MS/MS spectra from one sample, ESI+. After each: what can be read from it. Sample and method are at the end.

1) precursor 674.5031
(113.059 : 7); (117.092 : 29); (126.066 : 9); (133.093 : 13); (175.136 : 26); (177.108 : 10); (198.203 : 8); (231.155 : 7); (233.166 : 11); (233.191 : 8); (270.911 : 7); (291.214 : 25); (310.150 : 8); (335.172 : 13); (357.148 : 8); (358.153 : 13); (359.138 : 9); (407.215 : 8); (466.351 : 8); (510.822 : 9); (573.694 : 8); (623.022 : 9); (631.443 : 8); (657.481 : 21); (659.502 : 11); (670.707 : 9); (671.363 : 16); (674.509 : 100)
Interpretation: Small ions: 126.066 C5H8N3O+, 117.092 C6H13O2+. Retention time: 317 s.

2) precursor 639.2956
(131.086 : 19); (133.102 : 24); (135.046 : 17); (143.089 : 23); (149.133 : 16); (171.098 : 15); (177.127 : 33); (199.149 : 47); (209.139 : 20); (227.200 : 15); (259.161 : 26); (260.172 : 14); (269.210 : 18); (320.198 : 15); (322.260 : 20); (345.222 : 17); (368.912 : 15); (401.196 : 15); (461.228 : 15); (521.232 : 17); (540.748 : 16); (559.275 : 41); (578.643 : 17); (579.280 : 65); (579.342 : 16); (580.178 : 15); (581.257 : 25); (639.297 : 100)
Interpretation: Best ion formula, uncertain: C30H48NaO13+. A better scan would help confirm this. Retention time: 318 s.

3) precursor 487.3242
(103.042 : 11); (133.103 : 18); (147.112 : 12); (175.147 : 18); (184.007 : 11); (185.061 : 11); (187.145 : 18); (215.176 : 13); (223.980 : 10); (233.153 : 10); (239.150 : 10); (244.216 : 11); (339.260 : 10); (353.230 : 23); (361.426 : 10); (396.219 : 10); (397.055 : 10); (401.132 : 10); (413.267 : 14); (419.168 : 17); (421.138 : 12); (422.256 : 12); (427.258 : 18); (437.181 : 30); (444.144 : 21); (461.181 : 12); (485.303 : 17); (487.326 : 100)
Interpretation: Small ions: 147.112 C6H15N2O2+. Retention time: 318 s.

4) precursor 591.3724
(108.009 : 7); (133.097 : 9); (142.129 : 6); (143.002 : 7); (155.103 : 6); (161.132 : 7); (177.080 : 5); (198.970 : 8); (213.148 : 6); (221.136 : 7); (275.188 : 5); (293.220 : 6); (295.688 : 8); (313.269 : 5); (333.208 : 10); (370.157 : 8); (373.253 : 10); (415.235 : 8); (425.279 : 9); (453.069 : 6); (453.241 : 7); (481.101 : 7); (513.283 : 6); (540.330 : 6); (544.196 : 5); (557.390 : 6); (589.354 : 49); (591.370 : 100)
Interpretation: Small ions: 161.132 C12H17+, 133.097 C5H13N2O2+. Retention time: 318 s.

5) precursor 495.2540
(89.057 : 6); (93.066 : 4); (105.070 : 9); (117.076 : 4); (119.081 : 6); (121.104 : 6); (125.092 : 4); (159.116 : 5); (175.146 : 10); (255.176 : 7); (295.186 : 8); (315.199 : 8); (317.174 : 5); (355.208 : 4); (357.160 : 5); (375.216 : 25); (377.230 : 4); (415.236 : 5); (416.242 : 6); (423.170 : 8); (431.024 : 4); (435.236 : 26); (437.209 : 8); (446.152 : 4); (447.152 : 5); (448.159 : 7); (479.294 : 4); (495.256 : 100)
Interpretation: Best ion formula, uncertain: C24H40NaO9+. A better scan would help confirm this. Retention time: 321 s.

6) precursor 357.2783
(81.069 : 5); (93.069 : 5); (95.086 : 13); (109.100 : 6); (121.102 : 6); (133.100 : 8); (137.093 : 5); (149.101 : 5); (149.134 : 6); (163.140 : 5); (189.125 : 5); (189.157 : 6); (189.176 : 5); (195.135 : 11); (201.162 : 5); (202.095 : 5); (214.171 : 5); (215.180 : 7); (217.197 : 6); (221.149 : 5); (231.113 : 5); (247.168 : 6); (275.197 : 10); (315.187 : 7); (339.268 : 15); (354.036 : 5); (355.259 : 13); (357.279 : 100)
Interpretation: Ion formula C24H37O2+; adduct and structure open. Retention time: 323 s.

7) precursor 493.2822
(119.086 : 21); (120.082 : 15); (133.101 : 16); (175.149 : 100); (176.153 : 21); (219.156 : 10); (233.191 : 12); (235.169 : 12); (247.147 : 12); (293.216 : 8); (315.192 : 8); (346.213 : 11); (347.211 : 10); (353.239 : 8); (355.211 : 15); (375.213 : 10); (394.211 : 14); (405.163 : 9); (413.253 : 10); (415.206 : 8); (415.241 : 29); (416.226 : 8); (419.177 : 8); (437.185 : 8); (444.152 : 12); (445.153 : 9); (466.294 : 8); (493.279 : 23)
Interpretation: Best ion formula, uncertain: C23H42NO10+. The selected precursor is its M+1 isotope peak. Retention time: 324 s.

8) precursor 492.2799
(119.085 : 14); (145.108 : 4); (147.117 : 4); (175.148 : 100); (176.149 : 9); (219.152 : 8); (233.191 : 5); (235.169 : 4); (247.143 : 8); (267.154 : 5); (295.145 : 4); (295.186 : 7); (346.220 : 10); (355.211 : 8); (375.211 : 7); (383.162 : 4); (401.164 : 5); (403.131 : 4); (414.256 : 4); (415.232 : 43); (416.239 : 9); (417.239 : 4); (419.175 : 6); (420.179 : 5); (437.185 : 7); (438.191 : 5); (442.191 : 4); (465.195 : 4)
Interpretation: Ion C23H42NO10+, likely [M+NH4]+ of C23H38O10; structure open. A better scan would help confirm this. Confidence 0.87. Retention time: 325 s.
Fragment ions: 119.085: C9H11+ | 147.117: C11H15+ | 175.148: C13H19+ | 235.169: C15H23O2+ | 346.220: C17H32NO6+ | 355.211: C19H31O6+ | 415.232: C21H35O8+ (loss of C2H7NO2)

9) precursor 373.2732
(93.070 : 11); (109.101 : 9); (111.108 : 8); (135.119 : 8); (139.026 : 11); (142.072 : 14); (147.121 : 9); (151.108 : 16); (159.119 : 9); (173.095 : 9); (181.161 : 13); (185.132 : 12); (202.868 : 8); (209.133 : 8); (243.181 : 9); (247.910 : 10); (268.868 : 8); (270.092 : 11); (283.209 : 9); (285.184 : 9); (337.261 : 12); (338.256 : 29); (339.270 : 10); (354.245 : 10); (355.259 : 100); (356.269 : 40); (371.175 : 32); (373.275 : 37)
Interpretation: Ion formula C24H37O3+; adduct and structure open. Retention time: 325 s.

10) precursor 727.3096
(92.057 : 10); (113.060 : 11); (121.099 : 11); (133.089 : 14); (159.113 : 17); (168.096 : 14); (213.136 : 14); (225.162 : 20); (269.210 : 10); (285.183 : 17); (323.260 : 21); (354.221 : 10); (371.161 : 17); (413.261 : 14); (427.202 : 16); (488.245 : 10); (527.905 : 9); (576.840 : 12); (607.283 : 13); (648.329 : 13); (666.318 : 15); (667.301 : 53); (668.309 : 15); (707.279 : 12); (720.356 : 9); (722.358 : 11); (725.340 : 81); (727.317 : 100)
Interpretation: Best ion formula, uncertain: C33H52NaO16+. A better scan would help confirm this. Retention time: 325 s.

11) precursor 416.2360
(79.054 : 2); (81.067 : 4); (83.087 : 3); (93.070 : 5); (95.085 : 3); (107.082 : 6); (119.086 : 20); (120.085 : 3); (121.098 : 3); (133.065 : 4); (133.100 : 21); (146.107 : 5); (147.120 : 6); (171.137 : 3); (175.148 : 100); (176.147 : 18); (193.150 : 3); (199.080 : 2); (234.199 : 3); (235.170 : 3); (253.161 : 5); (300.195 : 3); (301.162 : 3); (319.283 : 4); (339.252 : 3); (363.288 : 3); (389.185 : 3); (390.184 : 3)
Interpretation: Tentatively Cc1cc(C(C)(C)C)cc(C)c1CN1CCN(c2ccc(S(N)(=O)=O)cc2)CC1 (C23H33N3O2S, [M+H]+). Confidence 0.50. Retention time: 326 s.
Chance of each structure for C23H33N3O2S [M+H]+: Cc1cc(C(C)(C)C)cc(C)c1CN1CCN(c2ccc(S(N)(=O)=O)cc2)CC1, p=50% | something else, p=50%
Fragment ions: 93.070: C7H9+ | 107.082: C3H11N2O2+ | 119.086: C9H11+ | 133.100: C10H13+ | 147.120: C8H19S+ | 175.148: C13H19+ | 176.147: C9H22NS+ | 253.161: C15H25OS+

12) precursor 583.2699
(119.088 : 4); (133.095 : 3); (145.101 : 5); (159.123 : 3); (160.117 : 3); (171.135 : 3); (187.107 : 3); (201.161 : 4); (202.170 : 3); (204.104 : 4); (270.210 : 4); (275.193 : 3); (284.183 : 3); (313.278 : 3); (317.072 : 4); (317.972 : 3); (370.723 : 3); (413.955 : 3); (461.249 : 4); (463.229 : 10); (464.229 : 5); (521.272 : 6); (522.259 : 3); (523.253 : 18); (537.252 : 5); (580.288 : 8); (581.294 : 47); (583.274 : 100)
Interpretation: Best ion formula, uncertain: C27H44NaO12+. A better scan would help confirm this. Retention time: 327 s.

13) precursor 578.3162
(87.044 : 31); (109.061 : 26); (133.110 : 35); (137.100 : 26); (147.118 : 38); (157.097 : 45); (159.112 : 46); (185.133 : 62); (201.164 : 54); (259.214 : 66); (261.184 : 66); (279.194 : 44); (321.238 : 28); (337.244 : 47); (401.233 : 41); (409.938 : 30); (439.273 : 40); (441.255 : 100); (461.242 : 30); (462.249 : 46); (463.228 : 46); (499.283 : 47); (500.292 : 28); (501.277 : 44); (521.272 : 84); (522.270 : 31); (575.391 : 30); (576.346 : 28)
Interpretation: Best ion formula, uncertain: C27H48NO12+. A better scan would help confirm this. Confidence 0.77. Retention time: 328 s.
Fragment ions: 87.044: C4H7O2+ | 185.133: C14H17+ | 201.164: C15H21+ | 261.184: C17H25O2+ | 279.194: C17H27O3+ | 401.233: C24H33O5+ | 461.242: C25H35NO7+• | 462.249: C25H36NO7+

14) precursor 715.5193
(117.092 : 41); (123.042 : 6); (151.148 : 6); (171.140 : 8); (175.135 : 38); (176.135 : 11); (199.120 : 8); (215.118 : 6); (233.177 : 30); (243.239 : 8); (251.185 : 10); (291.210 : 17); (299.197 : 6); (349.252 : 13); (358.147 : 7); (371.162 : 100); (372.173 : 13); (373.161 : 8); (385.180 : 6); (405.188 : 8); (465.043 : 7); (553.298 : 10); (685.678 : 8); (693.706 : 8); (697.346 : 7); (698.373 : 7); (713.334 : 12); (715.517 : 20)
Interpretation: Best ion formula, uncertain: C36H75O13+. Retention time: 331 s.

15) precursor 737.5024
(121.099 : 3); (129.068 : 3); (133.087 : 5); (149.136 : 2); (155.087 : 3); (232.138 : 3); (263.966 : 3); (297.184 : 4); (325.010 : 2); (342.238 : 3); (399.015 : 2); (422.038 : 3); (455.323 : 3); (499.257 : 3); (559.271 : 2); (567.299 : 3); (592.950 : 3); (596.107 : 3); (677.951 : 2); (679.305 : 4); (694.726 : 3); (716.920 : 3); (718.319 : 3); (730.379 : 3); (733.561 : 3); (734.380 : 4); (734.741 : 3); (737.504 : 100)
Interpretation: Ion formula C36H74NaO13+; adduct and structure open. Another ion of the same compound would help confirm this. Retention time: 331 s.

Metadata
Source: Homo sapiens
MS platform: maXis impact HD
Material: stool (fecal swab)
Extract: 90% ethanol-water
Method: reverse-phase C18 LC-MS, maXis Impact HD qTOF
Dataset: American Gut Phase 1 - Metabolomics
